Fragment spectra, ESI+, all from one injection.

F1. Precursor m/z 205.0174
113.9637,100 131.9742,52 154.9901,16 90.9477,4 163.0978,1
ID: Likely inorganic or metal-containing ion. Retention time: 13.1 min.

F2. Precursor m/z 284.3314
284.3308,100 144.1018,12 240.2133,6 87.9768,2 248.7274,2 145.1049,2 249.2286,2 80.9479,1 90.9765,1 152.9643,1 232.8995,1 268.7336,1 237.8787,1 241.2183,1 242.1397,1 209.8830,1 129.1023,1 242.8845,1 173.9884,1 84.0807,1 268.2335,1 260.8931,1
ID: Unassigned. Retention time: 13.1 min.

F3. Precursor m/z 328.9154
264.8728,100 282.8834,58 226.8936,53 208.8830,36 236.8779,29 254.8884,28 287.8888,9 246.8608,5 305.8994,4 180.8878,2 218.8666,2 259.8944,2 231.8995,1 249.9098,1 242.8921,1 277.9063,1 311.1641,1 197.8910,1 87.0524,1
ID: Likely inorganic or metal-containing ion. Retention time: 13.2 min.

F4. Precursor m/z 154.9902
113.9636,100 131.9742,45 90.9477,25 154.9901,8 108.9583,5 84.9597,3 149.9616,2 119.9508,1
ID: Likely inorganic or metal-containing ion. Retention time: 13.1 min.

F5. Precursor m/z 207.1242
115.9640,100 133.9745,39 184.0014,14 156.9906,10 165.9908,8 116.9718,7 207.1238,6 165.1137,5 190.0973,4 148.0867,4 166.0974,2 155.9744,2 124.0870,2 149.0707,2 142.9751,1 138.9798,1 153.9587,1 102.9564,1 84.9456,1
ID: The ion is C10H15N4O+. A better scan would help confirm this. Some main peaks are unassigned, so the spectrum may be mixed. Retention time: 13.1 min.

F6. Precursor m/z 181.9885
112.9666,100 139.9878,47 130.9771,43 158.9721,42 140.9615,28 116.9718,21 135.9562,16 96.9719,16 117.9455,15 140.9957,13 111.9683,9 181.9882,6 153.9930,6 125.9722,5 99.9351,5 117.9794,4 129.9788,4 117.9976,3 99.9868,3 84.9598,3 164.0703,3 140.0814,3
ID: Likely inorganic or metal-containing ion. Retention time: 13.1 min.

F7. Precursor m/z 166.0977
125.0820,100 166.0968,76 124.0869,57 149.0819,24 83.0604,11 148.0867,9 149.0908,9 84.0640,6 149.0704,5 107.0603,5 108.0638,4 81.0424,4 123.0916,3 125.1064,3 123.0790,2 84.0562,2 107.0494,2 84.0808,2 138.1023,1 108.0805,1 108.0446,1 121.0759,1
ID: Ion C8H12N3O+, likely [M+H]+ of C8H11N3O; structure open. Retention time: 13.1 min.

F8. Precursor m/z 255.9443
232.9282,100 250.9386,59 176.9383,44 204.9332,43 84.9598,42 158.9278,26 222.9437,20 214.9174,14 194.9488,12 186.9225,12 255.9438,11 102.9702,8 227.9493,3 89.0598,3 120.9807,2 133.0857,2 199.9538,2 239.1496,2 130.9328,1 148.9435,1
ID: Likely inorganic or metal-containing ion. Retention time: 13.2 min.

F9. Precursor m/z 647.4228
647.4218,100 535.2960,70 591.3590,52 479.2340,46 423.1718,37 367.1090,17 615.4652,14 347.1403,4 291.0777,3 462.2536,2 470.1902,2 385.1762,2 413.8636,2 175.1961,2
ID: Losses from the precursor: C4H8 to 591.3590. Candidate ion formulas, none certain: C41H60O4P+ (76% of fragment height); C31H59N4O10+ (76% of fragment height). Retention time: 12.9 min.

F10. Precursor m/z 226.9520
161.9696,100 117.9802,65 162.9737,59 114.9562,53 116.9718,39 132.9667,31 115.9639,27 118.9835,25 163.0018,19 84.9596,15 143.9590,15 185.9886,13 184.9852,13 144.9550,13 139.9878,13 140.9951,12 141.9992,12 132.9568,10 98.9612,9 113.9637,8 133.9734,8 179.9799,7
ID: Likely inorganic or metal-containing ion. Retention time: 13.1 min.

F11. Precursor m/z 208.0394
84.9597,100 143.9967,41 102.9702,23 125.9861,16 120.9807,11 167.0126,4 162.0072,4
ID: Probably not a sample metabolite as such: calcium adduct ion, CaC7H10N3O2+. Retention time: 13.2 min.

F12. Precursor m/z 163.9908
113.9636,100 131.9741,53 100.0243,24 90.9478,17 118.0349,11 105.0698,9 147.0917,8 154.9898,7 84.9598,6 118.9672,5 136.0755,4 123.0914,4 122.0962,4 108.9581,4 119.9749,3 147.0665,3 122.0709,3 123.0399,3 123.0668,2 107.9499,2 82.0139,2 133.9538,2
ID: Probably not a sample metabolite as such: iron adduct ion, FeC5H6N3+. Retention time: 13.1 min.

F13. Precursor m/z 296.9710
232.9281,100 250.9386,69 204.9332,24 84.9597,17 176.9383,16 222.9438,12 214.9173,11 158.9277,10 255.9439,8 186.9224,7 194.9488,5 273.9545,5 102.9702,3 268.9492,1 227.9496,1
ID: Likely inorganic or metal-containing ion. Retention time: 13.2 min.

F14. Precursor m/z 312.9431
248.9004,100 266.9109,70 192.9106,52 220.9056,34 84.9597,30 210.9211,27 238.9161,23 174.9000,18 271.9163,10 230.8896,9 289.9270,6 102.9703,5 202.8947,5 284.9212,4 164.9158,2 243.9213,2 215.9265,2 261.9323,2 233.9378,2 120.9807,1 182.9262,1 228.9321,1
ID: Likely inorganic or metal-containing ion. Retention time: 13.2 min.

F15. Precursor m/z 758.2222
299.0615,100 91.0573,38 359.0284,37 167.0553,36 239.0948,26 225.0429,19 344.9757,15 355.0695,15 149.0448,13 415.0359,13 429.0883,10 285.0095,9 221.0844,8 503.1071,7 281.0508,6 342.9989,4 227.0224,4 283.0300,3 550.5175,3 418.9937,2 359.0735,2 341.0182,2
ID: Likely siloxane background ion. Retention time: 13.0 min.

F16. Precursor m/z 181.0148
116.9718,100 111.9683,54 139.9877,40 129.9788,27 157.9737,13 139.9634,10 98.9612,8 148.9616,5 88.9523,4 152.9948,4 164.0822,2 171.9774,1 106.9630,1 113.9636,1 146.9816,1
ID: Likely inorganic or metal-containing ion. Retention time: 13.1 min.

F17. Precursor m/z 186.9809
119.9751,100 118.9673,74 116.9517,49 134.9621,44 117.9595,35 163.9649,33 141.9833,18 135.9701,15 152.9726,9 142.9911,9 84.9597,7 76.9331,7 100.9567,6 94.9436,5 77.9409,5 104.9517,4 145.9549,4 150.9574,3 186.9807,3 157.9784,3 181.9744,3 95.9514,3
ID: Likely inorganic or metal-containing ion. Retention time: 13.2 min.

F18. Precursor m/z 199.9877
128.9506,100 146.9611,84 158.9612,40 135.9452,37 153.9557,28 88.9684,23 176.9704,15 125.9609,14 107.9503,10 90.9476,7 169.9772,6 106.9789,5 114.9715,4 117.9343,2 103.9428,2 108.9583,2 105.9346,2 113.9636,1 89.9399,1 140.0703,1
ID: Likely inorganic or metal-containing ion. Retention time: 13.6 min.

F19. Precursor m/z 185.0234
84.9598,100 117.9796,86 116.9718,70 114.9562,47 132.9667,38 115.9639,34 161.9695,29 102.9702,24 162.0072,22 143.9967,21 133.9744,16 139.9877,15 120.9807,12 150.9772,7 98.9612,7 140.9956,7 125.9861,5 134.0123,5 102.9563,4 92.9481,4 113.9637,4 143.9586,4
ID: Likely inorganic or metal-containing ion. Retention time: 13.2 min.

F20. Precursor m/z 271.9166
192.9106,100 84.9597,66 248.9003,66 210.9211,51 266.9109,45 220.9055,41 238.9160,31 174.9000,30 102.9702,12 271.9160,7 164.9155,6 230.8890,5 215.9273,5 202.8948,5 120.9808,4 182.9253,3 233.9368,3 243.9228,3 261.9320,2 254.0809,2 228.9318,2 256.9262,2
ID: Likely inorganic or metal-containing ion. Retention time: 13.2 min.

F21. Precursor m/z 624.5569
310.2738,100[C19H36NO2+] 606.5460,38[C38H72NO4+ (loss of H2O)] 588.5347,34[C38H70NO3+ (loss of 2 H2O)] 278.2476,29[C18H32NO+] 296.2579,29[C18H34NO2+] 292.2630,18[C19H34NO+] 328.2846,15[C19H38NO3+] 146.0809,11[C6H12NO3+] 574.5184,10[C37H68NO3+ (loss of CH6O2)] 110.0599,10[C6H8NO+] 592.5295,9[C37H70NO4+ (loss of CH4O)] 95.0854,8[C7H11+] 84.0445,8[C4H6NO+] 98.0601,7[C5H8NO+] 112.0754,7[C6H10NO+] 114.0549,6[C5H8NO2+] 81.0700,6[C6H9+] 93.0698,6[C7H9+] 624.5502,5[C38H74NO5+ precursor] 97.1011,5[C7H13+] 116.0704,5[C5H10NO2+] 107.0854,4[C8H11+]
ID: A weak lead: Cer 38:2;O4, C38H73NO5, [M+H]+. Retention time: 13.0 min.

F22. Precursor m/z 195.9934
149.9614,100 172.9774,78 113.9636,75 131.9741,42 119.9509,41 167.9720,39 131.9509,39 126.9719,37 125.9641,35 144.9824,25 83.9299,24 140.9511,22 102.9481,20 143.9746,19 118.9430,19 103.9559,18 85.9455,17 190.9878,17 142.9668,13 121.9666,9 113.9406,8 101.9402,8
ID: Likely inorganic or metal-containing ion. Retention time: 13.2 min.

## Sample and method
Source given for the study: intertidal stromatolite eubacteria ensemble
Instrument: Q Exactive
Run details: extract: methanol (100%); setting: stromatolite barrage pool; material: pool water (dissolved organic matter); method: C18 reverse phase, positive ESI, Q Exactive; site: S6
Data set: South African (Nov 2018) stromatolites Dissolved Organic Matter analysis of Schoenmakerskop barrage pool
